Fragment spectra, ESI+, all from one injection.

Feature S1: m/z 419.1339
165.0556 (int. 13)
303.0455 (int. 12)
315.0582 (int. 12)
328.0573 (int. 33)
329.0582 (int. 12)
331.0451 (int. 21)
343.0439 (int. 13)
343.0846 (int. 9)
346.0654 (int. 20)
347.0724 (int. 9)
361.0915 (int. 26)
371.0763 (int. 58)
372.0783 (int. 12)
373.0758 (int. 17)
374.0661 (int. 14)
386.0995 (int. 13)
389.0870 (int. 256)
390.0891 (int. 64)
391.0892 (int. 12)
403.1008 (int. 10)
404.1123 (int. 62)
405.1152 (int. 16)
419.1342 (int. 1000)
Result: Tentatively 7-Hydroxy-3,3',4',5,6,8-hexamethoxyflavone, COc1ccc(-c2oc3c(OC)c(O)c(OC)c(OC)c3c(=O)c2OC)cc1OC or a related isomer (C21H22O9, [M+H]+). (p = 0.53). It comes off at 375 s.
Possible structures for C21H22O9 [M+H]+ (probability): COc1ccc(-c2oc3c(OC)c(OC)c(OC)c(O)c3c(=O)c2OC)cc1OC (0.30) | Natsudaidain, COc1ccc(-c2oc3c(OC)c(OC)c(OC)c(OC)c3c(=O)c2O)cc1OC (0.07) | 7-Hydroxy-3,3',4',5,6,8-hexamethoxyflavone, COc1ccc(-c2oc3c(OC)c(O)c(OC)c(OC)c3c(=O)c2OC)cc1OC (0.05) | Gardenin A, COc1cc(-c2cc(=O)c3c(O)c(OC)c(OC)c(OC)c3o2)cc(OC)c1OC (0.03) | none of these (0.55)
Assigned peaks: 419.1342 C21H23O9+ (precursor) | 389.0870 C19H17O9+ (loss of C2H6) | 371.0763 C19H15O8+ (loss of C2H8O) | 361.0915 C18H17O8+ (loss of C3H6O) | 331.0451 C16H11O8+ (loss of C5H12O) | 328.0573 C17H12O7+• | 165.0556 C9H9O3+

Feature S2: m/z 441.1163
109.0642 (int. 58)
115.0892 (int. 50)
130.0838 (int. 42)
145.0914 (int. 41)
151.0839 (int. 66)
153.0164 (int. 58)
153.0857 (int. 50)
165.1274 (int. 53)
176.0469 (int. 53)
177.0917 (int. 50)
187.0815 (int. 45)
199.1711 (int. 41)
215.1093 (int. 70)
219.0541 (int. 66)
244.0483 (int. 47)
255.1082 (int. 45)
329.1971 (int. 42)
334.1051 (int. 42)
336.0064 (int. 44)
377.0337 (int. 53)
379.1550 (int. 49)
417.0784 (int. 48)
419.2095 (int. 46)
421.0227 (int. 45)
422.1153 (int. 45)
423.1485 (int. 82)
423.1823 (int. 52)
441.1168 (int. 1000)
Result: Ion formula probably C21H22NaO9+. A better scan would help confirm this. It comes off at 377 s.

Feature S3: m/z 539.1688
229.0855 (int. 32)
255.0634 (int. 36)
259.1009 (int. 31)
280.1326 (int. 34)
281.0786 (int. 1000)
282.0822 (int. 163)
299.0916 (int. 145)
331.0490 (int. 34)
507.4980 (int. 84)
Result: Composition C30H28NaO8+; not identified further. A better scan would help confirm this. (p = 0.96). It comes off at 377 s.
Assigned peaks: 299.0916 C17H15O5+ | 281.0786 C15H14NaO4+

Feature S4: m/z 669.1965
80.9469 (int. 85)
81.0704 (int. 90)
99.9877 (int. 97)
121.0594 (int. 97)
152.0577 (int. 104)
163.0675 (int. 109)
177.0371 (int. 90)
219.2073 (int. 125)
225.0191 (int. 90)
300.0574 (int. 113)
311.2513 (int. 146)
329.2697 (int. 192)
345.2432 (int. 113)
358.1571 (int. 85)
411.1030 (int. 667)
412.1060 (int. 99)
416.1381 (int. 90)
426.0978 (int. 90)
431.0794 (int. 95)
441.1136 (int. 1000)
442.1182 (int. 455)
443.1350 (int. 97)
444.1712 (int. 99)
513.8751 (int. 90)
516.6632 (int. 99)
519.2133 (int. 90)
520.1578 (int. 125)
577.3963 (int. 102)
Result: Small ions: 81.0704 C6H9+. It comes off at 377 s.

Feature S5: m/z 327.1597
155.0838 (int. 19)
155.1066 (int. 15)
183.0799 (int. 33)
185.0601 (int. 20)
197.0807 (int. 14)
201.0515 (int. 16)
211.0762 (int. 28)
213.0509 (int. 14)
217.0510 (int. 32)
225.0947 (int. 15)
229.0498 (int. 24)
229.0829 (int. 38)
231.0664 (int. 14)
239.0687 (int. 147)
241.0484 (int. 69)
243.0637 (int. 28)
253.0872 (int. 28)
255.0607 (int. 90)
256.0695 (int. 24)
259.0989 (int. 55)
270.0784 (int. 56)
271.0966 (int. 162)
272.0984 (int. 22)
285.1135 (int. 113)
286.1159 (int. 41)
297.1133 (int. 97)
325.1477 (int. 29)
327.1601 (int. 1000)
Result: Composition C20H23O4+; not identified further. A better scan would help confirm this. It comes off at 377 s.

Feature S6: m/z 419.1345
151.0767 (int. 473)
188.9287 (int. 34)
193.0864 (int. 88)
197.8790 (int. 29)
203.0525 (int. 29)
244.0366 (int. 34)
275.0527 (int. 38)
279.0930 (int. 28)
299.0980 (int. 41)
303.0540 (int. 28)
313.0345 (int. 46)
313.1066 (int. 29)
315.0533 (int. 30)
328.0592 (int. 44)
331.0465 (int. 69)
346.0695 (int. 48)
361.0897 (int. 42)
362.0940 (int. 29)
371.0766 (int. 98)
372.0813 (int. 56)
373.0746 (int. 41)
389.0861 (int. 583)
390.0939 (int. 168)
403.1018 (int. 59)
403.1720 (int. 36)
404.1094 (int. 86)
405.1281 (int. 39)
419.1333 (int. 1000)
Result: Ion C21H23O9+, likely [M+H]+ of C21H22O9; structure open. (p = 0.82). It comes off at 378 s.
Assigned peaks: 419.1333 C21H23O9+ (precursor) | 404.1094 C20H20O9+• | 403.1018 C20H19O9+ (loss of CH4) | 390.0939 C19H18O9+• | 389.0861 C19H17O9+ (loss of C2H6) | 371.0766 C19H15O8+ (loss of C2H8O) | 313.1066 C18H17O5+ | 193.0864 C11H13O3+

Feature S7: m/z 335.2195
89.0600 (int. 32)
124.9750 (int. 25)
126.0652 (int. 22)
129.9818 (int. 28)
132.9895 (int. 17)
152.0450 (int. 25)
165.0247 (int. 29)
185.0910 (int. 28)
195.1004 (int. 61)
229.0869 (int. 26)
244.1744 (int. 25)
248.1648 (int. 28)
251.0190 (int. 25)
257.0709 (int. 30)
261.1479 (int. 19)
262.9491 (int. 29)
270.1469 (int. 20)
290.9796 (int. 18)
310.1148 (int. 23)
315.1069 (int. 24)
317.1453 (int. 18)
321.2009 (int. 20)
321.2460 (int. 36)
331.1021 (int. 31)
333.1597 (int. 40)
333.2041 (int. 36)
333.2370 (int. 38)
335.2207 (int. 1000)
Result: Ion formula probably C18H32NaO4+. It comes off at 378 s.

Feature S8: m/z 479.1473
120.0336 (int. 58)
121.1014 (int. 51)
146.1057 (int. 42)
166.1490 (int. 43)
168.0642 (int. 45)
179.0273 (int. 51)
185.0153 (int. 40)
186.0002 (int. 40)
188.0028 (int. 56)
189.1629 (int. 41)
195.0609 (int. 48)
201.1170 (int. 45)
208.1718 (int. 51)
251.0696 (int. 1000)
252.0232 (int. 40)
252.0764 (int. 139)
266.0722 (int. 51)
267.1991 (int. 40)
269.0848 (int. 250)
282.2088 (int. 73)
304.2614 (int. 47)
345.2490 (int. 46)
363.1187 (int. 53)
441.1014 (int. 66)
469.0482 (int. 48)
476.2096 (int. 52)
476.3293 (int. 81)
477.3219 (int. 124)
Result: Composition C28H24NaO6+; not identified further. A better scan would help confirm this. (p = 0.97). It comes off at 378 s.
Assigned peaks: 252.0764 C14H13NaO3+• | 251.0696 C16H11O3+ | 121.1014 C9H13+

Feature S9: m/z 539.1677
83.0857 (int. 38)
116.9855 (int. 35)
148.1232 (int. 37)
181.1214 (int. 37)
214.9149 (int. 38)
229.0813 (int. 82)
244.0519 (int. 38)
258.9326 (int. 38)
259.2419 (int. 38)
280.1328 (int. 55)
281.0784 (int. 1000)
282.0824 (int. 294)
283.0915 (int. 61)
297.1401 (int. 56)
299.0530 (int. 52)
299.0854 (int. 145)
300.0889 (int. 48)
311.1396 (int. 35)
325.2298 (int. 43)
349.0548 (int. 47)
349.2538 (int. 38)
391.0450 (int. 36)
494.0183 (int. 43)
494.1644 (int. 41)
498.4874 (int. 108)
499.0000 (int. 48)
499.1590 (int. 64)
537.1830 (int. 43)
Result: Ion formula probably C30H28NaO8+. (p = 0.87). It comes off at 379 s.
Assigned peaks: 299.0530 C14H12NaO6+ | 281.0784 C15H14NaO4+

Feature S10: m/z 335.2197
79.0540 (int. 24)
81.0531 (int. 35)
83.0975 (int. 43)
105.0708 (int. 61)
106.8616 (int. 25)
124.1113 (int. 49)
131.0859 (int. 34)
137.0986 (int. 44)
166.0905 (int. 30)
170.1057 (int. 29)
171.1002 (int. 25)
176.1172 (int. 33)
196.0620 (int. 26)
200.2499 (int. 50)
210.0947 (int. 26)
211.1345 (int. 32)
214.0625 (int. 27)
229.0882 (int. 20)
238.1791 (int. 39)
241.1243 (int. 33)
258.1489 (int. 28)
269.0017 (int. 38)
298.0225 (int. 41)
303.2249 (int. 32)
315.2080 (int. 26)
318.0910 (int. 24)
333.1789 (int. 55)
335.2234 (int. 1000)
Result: Small ions: 131.0859 C10H11+, 79.0540 C6H7+. It comes off at 380 s.

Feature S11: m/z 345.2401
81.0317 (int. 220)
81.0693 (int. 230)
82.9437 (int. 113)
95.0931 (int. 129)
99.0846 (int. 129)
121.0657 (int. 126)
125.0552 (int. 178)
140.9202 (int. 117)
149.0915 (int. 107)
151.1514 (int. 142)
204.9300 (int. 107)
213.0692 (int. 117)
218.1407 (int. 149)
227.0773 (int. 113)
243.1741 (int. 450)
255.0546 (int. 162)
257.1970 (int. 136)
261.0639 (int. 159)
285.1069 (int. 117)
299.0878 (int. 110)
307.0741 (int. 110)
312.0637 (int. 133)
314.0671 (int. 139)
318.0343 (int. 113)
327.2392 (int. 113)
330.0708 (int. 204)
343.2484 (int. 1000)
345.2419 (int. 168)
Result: Ion formula probably C20H34NaO3+. A better scan would help confirm this. Much of the strong signal is not assigned to this ion. It comes off at 381 s.

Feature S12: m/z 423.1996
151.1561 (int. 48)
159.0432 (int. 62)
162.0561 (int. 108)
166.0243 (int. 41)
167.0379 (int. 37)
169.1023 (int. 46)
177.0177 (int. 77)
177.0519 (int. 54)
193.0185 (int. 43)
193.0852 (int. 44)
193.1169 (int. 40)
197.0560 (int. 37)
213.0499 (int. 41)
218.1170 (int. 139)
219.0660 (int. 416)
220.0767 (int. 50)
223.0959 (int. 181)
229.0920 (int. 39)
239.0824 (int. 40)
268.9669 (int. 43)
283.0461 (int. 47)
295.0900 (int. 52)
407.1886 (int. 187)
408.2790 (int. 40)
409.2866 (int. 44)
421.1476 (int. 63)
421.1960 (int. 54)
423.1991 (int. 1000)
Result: Ion formula probably C20H32NaO8+. (p = 0.83). It comes off at 382 s.
Assigned peaks: 229.0920 C7H17O8+ | 223.0959 C12H15O4+ | 219.0660 C12H11O4+ | 193.0852 C11H13O3+ | 177.0519 C8H10NaO3+ | 177.0177 C9H5O4+ | 169.1023 C13H13+ | 159.0432 C10H7O2+

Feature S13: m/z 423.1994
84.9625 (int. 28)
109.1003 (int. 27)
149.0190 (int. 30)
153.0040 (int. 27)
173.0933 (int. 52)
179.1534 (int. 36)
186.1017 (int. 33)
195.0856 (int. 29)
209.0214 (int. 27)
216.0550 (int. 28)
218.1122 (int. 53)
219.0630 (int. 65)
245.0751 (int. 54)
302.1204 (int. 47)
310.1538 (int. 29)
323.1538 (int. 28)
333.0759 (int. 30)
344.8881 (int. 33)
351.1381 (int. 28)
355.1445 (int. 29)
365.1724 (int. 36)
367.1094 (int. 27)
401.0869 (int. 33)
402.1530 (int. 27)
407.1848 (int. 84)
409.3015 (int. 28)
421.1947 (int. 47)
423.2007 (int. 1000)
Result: Ion formula probably C20H32NaO8+. It comes off at 383 s.

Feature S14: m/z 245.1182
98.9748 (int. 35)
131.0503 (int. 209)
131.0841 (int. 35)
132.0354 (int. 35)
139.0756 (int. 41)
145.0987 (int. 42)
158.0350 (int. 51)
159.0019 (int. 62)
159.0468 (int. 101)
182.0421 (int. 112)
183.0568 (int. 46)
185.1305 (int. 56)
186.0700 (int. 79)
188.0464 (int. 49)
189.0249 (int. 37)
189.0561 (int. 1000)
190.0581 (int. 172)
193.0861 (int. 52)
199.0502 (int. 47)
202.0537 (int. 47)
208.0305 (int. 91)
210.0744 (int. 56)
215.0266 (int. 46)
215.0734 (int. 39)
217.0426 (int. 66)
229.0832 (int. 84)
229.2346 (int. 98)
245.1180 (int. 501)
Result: Ion formula probably C15H17O3+. It comes off at 383 s.

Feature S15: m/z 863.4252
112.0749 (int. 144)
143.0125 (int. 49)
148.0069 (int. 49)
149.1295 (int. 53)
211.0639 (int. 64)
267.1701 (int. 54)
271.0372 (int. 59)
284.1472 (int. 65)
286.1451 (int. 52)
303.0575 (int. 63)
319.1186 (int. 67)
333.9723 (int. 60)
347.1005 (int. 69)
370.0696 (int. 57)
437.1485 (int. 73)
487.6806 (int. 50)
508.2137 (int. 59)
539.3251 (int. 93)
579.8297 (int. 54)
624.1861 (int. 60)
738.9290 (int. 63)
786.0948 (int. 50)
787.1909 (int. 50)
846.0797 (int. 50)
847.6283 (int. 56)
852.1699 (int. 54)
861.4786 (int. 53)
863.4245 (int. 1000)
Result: Ion formula probably C39H68NaO19+. A better scan would help confirm this. It comes off at 383 s.

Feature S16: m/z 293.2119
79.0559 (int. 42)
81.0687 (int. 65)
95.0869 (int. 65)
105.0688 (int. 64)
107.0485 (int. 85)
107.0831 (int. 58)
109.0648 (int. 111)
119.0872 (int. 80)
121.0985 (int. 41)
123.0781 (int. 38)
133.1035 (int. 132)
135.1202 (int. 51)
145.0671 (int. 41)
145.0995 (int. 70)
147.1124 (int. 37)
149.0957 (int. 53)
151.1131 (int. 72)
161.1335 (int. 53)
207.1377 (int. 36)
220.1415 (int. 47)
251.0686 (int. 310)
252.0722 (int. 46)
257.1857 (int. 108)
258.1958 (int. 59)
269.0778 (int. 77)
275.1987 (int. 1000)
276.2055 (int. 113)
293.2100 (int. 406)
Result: Composition C18H29O3+; not identified further. A better scan would help confirm this. It comes off at 385 s.

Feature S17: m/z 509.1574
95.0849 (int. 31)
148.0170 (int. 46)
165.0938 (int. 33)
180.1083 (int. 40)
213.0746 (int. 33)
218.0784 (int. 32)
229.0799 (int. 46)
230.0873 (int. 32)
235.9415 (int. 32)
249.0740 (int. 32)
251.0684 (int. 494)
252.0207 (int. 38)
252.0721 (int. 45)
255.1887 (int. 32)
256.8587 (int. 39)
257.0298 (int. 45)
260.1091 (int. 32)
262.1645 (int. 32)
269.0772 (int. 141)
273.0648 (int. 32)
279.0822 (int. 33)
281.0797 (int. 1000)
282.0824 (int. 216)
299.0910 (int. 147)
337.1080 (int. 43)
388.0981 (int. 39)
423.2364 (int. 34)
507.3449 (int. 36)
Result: Composition C29H26NaO7+; not identified further. A better scan would help confirm this. It comes off at 386 s.

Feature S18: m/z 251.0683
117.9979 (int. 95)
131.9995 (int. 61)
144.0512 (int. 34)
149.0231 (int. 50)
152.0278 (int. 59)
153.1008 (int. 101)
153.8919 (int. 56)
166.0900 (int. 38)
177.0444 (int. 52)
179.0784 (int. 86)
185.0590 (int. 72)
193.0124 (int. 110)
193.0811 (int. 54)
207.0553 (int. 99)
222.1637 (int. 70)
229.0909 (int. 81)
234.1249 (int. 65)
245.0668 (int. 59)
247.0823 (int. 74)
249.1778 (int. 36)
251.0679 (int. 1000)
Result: Composition C14H12NaO3+; not identified further. Another ion of the same compound would help confirm this. It comes off at 386 s.

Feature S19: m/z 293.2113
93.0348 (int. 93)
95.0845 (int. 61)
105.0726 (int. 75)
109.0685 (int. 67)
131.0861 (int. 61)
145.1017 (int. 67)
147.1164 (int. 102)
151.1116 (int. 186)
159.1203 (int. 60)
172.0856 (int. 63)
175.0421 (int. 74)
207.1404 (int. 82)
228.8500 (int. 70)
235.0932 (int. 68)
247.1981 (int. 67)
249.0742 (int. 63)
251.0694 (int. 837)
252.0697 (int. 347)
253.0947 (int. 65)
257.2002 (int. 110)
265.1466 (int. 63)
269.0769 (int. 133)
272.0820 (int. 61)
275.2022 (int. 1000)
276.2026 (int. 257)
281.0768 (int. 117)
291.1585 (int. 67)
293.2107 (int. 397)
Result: Ion C18H29O3+, likely [M+H]+ of C18H28O3; structure open. It comes off at 387 s.

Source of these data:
Organism: Citrus sinensis
Instrument: maXis 4G
Preparation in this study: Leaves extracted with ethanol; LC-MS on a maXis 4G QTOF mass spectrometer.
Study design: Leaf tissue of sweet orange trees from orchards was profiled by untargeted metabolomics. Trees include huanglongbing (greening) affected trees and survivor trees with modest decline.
Sample metadata: material: leaf; method: maXis 4G LC-MS; extract: ethanol
Data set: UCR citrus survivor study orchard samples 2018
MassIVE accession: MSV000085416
